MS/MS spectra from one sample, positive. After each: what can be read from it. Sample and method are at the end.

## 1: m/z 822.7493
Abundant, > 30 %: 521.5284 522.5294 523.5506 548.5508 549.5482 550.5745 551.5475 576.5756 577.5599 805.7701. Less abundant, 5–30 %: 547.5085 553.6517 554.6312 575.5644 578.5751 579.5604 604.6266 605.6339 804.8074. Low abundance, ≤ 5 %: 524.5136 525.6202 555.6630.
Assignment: Tentative composition C51H98NO6+. The selected precursor is its M+2 isotope peak. RT 27.3 min.

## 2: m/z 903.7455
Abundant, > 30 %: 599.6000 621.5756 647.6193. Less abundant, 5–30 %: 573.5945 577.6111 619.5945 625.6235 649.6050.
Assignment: Composition C57H100NaO6+; not identified further. This scan alone may not settle the call. RT 27.7 min.

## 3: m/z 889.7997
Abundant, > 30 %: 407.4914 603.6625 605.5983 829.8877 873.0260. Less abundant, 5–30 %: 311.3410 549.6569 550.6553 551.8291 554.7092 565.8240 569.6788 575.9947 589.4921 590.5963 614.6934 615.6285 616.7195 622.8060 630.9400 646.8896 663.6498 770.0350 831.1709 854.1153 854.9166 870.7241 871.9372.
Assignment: Tentative composition C55H105N2O6+. Another ion of the same compound would help confirm this. RT 27.8 min.

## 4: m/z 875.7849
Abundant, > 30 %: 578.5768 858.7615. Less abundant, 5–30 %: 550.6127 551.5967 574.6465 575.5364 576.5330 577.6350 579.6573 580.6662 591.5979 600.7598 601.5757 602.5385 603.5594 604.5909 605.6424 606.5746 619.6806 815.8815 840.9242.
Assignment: Tentative composition C54H103N2O6+. Another ion of the same compound would help confirm this. Estimated probability 0.89. RT 27.6 min.
Assigned peaks: 579.6573: C39H83N2+ | 602.5385: C35H72NO6+ | 603.5594: C36H75O6+ | 858.7615: C54H100NO6+

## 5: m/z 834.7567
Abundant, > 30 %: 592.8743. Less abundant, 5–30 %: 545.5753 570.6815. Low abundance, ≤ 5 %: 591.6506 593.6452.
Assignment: Tentative composition C52H100NO6+. This scan alone may not settle the call. Much of the strong signal is not assigned to this ion. RT 27.8 min.

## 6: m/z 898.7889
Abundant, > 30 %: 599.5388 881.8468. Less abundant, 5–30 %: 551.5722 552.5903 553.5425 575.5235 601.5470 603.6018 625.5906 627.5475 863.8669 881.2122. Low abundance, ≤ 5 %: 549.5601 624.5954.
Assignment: Tentative composition C57H104NO6+. RT 27.5 min.

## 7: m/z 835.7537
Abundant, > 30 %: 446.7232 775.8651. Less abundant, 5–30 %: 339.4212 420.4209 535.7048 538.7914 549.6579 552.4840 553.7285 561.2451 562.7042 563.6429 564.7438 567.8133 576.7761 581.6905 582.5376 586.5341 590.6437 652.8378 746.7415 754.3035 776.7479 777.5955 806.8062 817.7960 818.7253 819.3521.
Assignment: Tentative composition C51H99N2O6+. Another ion of the same compound would help confirm this. RT 27.3 min.

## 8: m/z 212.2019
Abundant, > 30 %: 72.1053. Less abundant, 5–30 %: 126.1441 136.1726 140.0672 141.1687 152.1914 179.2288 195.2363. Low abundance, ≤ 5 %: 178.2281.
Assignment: Tentative composition C13H26NO+. Much of the strong signal is not assigned to this ion. RT 27.4 min.

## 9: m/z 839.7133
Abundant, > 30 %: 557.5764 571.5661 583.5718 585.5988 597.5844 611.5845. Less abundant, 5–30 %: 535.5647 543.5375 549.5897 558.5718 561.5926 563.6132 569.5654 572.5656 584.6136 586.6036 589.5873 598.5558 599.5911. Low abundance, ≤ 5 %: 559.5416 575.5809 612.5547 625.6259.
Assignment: Tentative composition C52H96NaO6+. Another ion of the same compound would help confirm this. RT 27.6 min.

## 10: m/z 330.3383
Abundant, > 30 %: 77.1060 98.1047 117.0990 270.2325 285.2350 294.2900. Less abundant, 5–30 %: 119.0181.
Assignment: Tentative composition C20H44NO2+. Much of the strong signal is not assigned to this ion. RT 27.4 min.

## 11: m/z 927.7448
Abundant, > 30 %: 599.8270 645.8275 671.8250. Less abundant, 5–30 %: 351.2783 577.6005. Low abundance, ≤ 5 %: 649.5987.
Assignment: Composition C59H100NaO6+; not identified further. This scan alone may not settle the call. Much of the strong signal is not assigned to this ion. RT 27.5 min.

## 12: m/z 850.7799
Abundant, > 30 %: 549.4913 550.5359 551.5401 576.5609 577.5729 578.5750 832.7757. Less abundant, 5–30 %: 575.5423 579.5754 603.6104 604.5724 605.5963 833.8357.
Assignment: Tentative composition C53H102NO6+. The selected precursor is its M+2 isotope peak. RT 27.8 min.

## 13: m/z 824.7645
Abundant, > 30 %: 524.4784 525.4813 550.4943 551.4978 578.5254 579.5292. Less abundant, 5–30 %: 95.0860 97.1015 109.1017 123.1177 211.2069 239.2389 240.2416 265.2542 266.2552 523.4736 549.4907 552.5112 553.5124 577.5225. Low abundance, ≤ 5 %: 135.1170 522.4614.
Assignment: Tentative composition C51H100NO6+. The selected precursor is its M+2 isotope peak. RT 27.8 min.

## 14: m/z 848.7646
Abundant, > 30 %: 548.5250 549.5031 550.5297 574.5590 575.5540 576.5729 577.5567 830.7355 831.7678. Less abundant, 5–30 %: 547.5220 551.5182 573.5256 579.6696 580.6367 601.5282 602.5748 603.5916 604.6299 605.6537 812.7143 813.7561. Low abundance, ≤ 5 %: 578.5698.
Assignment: Tentative composition C53H100NO6+. The selected precursor is its M+2 isotope peak. RT 27.4 min.

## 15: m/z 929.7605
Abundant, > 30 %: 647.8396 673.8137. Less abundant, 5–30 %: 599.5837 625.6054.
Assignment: Composition C59H102NaO6+; not identified further. This scan alone may not settle the call. Much of the strong signal is not assigned to this ion. RT 27.7 min.

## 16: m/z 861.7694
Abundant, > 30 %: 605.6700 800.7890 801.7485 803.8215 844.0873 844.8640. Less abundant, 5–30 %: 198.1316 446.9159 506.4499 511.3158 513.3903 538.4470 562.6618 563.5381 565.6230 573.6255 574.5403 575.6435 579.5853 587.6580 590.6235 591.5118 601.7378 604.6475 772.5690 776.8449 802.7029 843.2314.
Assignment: Composition C53H101N2O6+; not identified further. Another ion of the same compound would help confirm this. RT 27.3 min.

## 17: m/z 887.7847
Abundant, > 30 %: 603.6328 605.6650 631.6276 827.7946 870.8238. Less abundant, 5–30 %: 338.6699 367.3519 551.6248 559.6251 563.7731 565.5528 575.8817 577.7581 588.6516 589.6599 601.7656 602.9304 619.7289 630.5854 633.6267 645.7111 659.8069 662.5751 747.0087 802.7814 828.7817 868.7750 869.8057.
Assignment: Tentative composition C55H103N2O6+. Another ion of the same compound would help confirm this. RT 27.4 min.

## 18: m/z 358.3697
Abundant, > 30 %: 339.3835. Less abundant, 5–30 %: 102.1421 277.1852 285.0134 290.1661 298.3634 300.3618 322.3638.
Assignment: Tentative composition C22H48NO2+. Much of the strong signal is not assigned to this ion. RT 27.7 min.

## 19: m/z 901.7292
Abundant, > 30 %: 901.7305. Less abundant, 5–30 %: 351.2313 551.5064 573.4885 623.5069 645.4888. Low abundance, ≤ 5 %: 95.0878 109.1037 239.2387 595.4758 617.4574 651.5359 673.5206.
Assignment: Tentative composition C57H98NaO6+. RT 27.5 min.
Assigned peaks: 239.2387: C16H31O+ | 351.2313: C22H32NaO2+ | 551.5064: C35H67O4+ | 595.4758: C39H63O4+ | 617.4574: C39H62NaO4+ | 623.5069: C41H67O4+ | 645.4888: C41H66NaO4+ | 673.5206: C43H70NaO4+ | 901.7305: C57H98NaO6+ precursor

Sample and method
Organism: Homo sapiens
Mass spectrometer: LTQ Orbitrap Velos
Run details: strain: HEK293T; time: 48 h; treatment: viral protein NSP5 plasmid; material: cells
Study: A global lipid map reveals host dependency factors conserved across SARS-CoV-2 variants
